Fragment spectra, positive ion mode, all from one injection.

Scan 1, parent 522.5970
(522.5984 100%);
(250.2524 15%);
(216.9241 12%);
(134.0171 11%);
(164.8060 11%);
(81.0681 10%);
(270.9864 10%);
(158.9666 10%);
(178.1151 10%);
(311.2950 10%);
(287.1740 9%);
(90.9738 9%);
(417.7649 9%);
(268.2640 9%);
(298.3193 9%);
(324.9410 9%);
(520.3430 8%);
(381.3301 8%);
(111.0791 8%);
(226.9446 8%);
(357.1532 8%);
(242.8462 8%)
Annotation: Best ion formula, uncertain: C36H76N+. Retention time: 713 s.

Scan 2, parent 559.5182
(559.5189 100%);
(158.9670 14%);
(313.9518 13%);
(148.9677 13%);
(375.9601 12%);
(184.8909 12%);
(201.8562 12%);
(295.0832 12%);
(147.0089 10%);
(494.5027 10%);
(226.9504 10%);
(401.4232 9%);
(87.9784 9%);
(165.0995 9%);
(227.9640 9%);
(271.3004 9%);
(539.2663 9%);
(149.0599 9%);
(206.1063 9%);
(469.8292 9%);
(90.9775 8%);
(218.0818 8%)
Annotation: Best ion formula, uncertain: C34H68N2NaO2+. This ion alone may not settle the call. Retention time: 715 s.

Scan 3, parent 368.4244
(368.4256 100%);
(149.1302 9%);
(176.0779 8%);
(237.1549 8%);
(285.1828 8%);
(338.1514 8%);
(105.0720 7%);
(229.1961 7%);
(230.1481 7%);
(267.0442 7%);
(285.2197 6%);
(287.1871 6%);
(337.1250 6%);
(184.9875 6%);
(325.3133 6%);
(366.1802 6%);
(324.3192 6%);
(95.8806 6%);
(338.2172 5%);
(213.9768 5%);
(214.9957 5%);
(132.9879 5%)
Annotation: Best ion formula, uncertain: C25H54N+. Retention time: 655 s.

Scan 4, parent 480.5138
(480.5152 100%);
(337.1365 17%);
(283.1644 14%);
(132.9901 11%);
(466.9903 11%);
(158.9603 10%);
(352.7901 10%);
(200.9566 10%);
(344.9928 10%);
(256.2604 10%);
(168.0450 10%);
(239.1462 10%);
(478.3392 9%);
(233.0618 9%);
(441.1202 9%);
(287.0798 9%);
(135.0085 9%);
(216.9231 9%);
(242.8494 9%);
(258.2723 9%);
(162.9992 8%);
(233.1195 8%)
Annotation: Best ion formula, uncertain: C32H66NO+. This scan alone may not settle the call. Retention time: 743 s.

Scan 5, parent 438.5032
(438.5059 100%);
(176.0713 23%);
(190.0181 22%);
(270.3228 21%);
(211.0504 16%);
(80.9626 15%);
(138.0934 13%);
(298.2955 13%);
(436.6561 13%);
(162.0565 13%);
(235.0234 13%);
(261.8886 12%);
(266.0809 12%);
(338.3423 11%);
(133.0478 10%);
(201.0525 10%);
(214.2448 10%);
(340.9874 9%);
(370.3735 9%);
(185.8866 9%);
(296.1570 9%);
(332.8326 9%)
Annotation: Best ion formula, uncertain: C30H64N+. This scan alone may not settle the call. Much of the strong signal is not assigned to this ion. Retention time: 682 s.

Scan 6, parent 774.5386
(110.0711 100%);
(774.5383 37%) C43H78NNaO7P+ (precursor);
(164.0086 34%) C2H8NNaO4P+;
(109.0774 28%);
(307.3021 16%);
(732.4958 15%) C40H72NNaO7P+ (C3H6 lost);
(633.5222 15%);
(731.4894 15%) C40H71NNaO7P+•;
(112.0904 14%);
(387.2938 12%) C28H37N+•;
(113.0695 12%);
(635.5128 12%);
(389.3000 12%) C23H42NaO3+;
(694.0067 12%);
(114.0930 11%);
(120.9669 11%);
(165.0100 11%);
(607.3947 11%) C32H59NNaO6P+•;
(490.3075 11%);
(395.9180 11%);
(284.9210 11%);
(115.0846 10%)
Annotation: Best ion formula, uncertain: C43H78NNaO7P+. The call may need more than this one scan. Retention time: 758 s.

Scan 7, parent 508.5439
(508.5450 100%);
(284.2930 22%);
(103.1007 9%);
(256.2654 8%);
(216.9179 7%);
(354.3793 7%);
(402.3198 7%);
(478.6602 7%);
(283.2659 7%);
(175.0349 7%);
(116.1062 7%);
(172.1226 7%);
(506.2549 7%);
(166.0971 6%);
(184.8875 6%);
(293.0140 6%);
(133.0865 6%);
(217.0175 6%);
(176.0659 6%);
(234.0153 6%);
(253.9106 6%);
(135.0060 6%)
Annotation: Best ion formula, uncertain: C34H70NO+. Retention time: 694 s.

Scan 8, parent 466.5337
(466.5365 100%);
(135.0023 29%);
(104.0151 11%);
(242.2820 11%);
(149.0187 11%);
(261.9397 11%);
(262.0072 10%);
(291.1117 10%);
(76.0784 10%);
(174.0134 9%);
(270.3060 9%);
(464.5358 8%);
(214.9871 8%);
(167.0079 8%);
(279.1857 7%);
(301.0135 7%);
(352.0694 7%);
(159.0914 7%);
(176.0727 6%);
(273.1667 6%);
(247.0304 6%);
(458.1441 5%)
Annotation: Best ion formula, uncertain: C32H68N+. Retention time: 737 s.

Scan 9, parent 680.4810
(551.3271 100%) C34H48O4P+;
(607.3912 91%) C38H56O4P+ (C4H11N lost);
(495.2661 90%) C30H40O4P+;
(663.4550 67%) C42H64O4P+ (NH3 lost);
(608.3933 47%);
(552.3316 47%);
(496.2695 33%);
(664.4581 31%);
(609.4031 22%) C38H58O4P+ (C4H9N lost);
(665.4657 18%);
(216.9205 11%);
(553.3361 11%);
(607.4701 11%);
(440.1998 10%) C25H31NO4P+;
(384.1448 8%);
(495.3564 8%) C29H52O4P+;
(153.0791 7%);
(383.1438 7%);
(200.0500 7%);
(439.2025 7%) C26H32O4P+;
(135.0038 6%);
(560.5020 6%)
Annotation: [M+NH4]+ of C42H63O4P, probably Tris(2,4-di-tert-butylphenyl)phosphate, CC(C)(C)c1ccc(OP(=O)(Oc2ccc(C(C)(C)C)cc2C(C)(C)C)Oc2ccc(C(C)(C)C)cc2C(C)(C)C)c(C(C)(C)C)c1. Likely class: Organic phosphoric acids and derivatives. Retention time: 755 s.
Structure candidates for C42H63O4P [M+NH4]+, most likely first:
  Tris(2,4-di-tert-butylphenyl)phosphate, CC(C)(C)c1ccc(OP(=O)(Oc2ccc(C(C)(C)C)cc2C(C)(C)C)Oc2ccc(C(C)(C)C)cc2C(C)(C)C)c(C(C)(C)C)c1 (0.80)
  something else (0.20)

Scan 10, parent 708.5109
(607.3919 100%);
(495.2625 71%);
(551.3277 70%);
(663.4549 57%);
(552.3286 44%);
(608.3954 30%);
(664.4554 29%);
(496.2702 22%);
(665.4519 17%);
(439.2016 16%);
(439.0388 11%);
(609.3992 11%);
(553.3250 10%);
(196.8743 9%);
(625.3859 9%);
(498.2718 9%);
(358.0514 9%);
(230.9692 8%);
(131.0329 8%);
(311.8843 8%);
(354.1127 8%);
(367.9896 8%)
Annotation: Neutral losses: C2H7N to 663.4549. Ranked ion formulas (unconfirmed): C37H76NO7P2+ (score 0.12, explains 79%). Retention time: 757 s.

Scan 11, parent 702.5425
(184.0731 100%);
(339.2897 97%) C21H39O3+;
(364.2595 43%) C18H39NO4P+;
(340.2916 28%);
(337.2764 21%) C24H35N+•;
(702.5425 21%) C39H77NO7P+ (precursor);
(226.9486 20%);
(430.9165 17%);
(362.9275 17%);
(559.5057 17%) C37H67O3+;
(561.5250 17%) C37H69O3+;
(562.5284 13%) C33H73NO3P+;
(185.0778 10%);
(158.9612 9%);
(216.9248 9%);
(341.2955 9%);
(340.3357 9%);
(280.2754 8%);
(365.2635 8%);
(140.9626 8%);
(338.2812 8%);
(498.9026 8%)
Annotation: Best ion formula, uncertain: C39H77NO7P+. Likely class: Glycerophospholipids. Retention time: 793 s.

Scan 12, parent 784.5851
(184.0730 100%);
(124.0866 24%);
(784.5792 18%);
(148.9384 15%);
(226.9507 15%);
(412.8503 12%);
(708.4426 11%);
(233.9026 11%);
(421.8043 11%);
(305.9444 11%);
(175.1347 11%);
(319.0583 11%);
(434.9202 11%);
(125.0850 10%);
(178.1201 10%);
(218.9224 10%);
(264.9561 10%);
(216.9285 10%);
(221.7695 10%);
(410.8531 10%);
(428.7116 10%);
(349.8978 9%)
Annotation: Ion C44H83NO8P+, likely [M+H]+ of C44H82NO8P; structure open. Much of the strong signal is not assigned to this ion. Retention time: 776 s.

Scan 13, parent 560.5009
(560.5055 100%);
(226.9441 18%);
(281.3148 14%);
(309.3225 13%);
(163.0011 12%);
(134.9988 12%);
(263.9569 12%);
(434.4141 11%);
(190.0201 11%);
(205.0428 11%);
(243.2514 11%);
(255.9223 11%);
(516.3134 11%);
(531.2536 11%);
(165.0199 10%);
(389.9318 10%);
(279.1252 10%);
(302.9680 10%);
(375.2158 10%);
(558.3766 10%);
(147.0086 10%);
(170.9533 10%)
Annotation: Composition C34H67NNaO3+; not identified further. This ion alone may not settle the call. Retention time: 747 s.

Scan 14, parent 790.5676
(184.0722 100%);
(731.4944 15%) C41H73NaO7P+ (C3H9N lost);
(607.5068 14%);
(226.9518 14%);
(732.4983 13%) C40H72NNaO7P+ (C4H10 lost);
(788.5177 7%);
(586.5153 7%);
(790.5765 7%) C44H82NNaO7P+ (precursor);
(729.4766 7%);
(585.5214 6%);
(284.8304 6%);
(120.9669 6%);
(139.1228 6%);
(172.0365 6%);
(462.8702 6%);
(195.0709 6%);
(583.5989 5%) C38H79O3+;
(216.9242 5%);
(145.9911 5%);
(607.2300 5%);
(609.4983 5%);
(352.8995 5%)
Annotation: Best ion formula, uncertain: C44H82NNaO7P+. This ion alone may not settle the call. Retention time: 790 s.

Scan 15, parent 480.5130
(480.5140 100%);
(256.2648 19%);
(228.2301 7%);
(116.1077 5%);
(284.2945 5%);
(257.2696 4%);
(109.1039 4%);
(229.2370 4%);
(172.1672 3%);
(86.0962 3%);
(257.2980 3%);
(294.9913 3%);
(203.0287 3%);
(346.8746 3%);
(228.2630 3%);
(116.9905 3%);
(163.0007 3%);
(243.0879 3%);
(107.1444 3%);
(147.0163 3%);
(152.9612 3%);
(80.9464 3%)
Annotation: Best ion formula, uncertain: C32H66NO+. Retention time: 713 s.

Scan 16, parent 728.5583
(339.2892 100%) C21H39O3+;
(184.0732 85%);
(390.2823 41%);
(340.2927 24%);
(95.0866 20%) C7H11+;
(542.4957 20%) C36H64NO2+;
(543.4959 19%);
(226.9530 18%);
(145.1013 18%) C11H13+;
(585.5261 17%) C39H69O3+;
(588.5419 16%);
(337.2717 15%) C21H37O3+;
(725.5374 15%);
(364.2956 14%) C19H43NO3P+;
(216.9207 13%);
(123.1145 13%);
(305.2805 13%);
(338.2797 13%) C17H41NO3P+;
(586.5289 13%) C35H73NO3P+;
(668.4928 12%);
(724.5320 12%);
(193.1625 12%)
Annotation: Best ion formula, uncertain: C41H79NO7P+. Likely class: Glycerophospholipids. Retention time: 794 s.

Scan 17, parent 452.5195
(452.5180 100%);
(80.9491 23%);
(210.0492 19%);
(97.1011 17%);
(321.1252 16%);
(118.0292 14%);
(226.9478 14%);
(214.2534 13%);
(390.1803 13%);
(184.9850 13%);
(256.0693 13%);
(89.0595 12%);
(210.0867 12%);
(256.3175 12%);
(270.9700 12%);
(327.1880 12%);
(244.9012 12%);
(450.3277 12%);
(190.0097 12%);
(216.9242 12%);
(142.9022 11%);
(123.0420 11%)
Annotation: Best ion formula, uncertain: C31H66N+. This scan alone may not settle the call. Much of the strong signal is not assigned to this ion. Retention time: 697 s.

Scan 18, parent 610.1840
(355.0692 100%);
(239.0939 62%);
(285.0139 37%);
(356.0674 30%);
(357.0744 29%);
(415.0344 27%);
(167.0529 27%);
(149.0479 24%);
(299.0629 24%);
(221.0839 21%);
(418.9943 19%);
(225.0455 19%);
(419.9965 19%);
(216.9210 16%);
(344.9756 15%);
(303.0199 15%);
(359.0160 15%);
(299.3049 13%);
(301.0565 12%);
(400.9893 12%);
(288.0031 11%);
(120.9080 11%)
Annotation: Likely siloxane background ion. This scan alone may not settle the call. Retention time: 737 s.

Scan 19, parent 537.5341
(282.2805 100%) C18H36NO+;
(299.3038 37%) C18H39N2O+;
(281.2921 36%);
(283.2871 19%);
(300.3010 18%);
(492.5372 17%);
(134.0261 14%);
(217.0789 13%);
(77.0402 12%);
(254.2939 12%);
(224.0728 12%);
(344.2245 12%);
(216.9248 10%);
(499.4568 10%);
(520.5644 10%);
(398.9932 9%);
(284.2790 9%);
(77.8730 9%);
(148.0181 9%);
(520.5326 9%);
(210.0518 8%);
(214.9549 8%)
Annotation: Best ion formula, uncertain: C34H69N2O2+. Likely class: Fatty Acyls. Retention time: 726 s.
Structure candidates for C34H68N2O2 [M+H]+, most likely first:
  N-[2-(hexadecanoylamino)ethyl]hexadecanamide, CCCCCCCCCCCCCCCC(=O)NCCNC(=O)CCCCCCCCCCCCCCC (0.38)
  2-hexyl-N-[2-(2-hexyldecanoylamino)ethyl]decanamide, CCCCCCCCC(CCCCCC)C(=O)NCCNC(=O)C(CCCCCC)CCCCCCCC (0.03)
  something else (0.59)

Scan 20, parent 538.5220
(264.2682 100%) C18H34N+;
(282.2784 59%) C18H36NO+;
(265.2715 32%);
(252.2693 18%) C17H34N+;
(198.8676 14%);
(283.2781 12%);
(299.3080 10%);
(206.8953 9%);
(296.3371 8%);
(96.0771 8%);
(297.9065 8%);
(152.0083 8%);
(83.0667 7%);
(255.2581 7%);
(111.1185 7%);
(148.9892 7%);
(295.9095 7%);
(162.0508 7%);
(176.0674 7%);
(299.3320 7%) C20H43O+;
(329.0414 7%);
(262.1772 7%)
Annotation: A weak lead: Cer 34:1;O2, C34H67NO3, [M+H]+. Retention time: 746 s.

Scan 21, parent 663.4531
(495.2645 100%) C30H40O4P+;
(551.3286 98%) C34H48O4P+;
(496.2662 55%);
(607.3897 38%) C38H56O4P+ (C4H8 lost);
(552.3306 38%);
(439.2018 35%) C26H32O4P+;
(608.3941 25%);
(663.4551 17%) C42H64O4P+ (precursor);
(440.2065 12%);
(327.0766 7%) C18H16O4P+;
(609.3871 7%);
(216.9236 7%);
(233.0250 6%);
(497.2723 6%);
(161.0177 6%);
(552.4151 5%);
(383.1363 5%);
(494.0650 5%);
(82.9473 5%);
(124.0848 5%);
(423.0385 5%);
(357.2880 4%)
Annotation: [M+H]+ of C42H63O4P, probably Tris(2,4-di-tert-butylphenyl)phosphate, CC(C)(C)c1ccc(OP(=O)(Oc2ccc(C(C)(C)C)cc2C(C)(C)C)Oc2ccc(C(C)(C)C)cc2C(C)(C)C)c(C(C)(C)C)c1. Likely class: Organic phosphoric acids and derivatives. Retention time: 758 s.
Structure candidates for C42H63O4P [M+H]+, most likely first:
  Tris(2,4-di-tert-butylphenyl)phosphate, CC(C)(C)c1ccc(OP(=O)(Oc2ccc(C(C)(C)C)cc2C(C)(C)C)Oc2ccc(C(C)(C)C)cc2C(C)(C)C)c(C(C)(C)C)c1 (0.81)
  something else (0.19)

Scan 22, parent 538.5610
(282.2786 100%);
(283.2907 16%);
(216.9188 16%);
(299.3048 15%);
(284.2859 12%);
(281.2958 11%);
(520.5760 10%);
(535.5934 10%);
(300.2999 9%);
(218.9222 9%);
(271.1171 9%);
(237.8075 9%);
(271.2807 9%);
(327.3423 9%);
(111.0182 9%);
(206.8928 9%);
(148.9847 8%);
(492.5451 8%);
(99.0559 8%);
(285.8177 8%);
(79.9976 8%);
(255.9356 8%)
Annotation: Small ions: 111.0182 C4H3N2O2+, 99.0559 C4H7N2O+. Retention time: 716 s.

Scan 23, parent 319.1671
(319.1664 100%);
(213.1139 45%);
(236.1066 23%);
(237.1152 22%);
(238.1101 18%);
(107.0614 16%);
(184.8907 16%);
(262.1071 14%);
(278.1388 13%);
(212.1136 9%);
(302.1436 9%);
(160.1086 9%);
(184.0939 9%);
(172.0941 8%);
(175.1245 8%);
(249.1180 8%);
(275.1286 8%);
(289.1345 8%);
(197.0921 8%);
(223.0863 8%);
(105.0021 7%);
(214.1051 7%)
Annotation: Ranked ion formulas (unconfirmed): C17H23N2O4+ (score 0.18, explains 65%). Retention time: 792 s.

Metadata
Organism: Homo sapiens
Mass spectrometer: maXis
Study design: Cross-sectional and some longitudinal sputum samples from adult patients were profiled by untargeted LC-MS/MS to relate sputum metabolome to disease severity and microbiome. Samples were extracted with ethyl acetate/methanol and with ethanol.
Method: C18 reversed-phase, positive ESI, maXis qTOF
Material: sputum
Title: Cross Sectional CF Sputum Samples
Tags: cystic fibrosis, sputum
